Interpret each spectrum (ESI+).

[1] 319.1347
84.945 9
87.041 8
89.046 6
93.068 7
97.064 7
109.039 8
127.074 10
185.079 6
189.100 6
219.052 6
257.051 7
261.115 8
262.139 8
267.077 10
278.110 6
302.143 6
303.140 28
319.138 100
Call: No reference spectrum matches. No formula scored well. By mass alone: 109.039 C5H5N2O+. RT 1.3 min.

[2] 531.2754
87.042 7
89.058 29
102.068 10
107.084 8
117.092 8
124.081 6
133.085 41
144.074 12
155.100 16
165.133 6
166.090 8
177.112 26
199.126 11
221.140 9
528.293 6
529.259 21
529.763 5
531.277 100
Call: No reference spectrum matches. No formula scored well. By mass alone: 133.085 C6H13O3+. Commonly read as 133.085 (polyethylene glycol unit), though other structures fit. RT 3.7 min.

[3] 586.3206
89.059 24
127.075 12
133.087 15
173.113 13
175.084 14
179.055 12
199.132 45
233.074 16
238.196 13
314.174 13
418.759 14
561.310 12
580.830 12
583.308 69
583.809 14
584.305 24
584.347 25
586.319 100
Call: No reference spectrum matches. No formula scored well. By mass alone: 127.075 C7H11O2+, 89.059 C4H9O2+. Commonly read as 89.059 (polyethylene glycol unit), though other structures fit. RT 4.2 min.
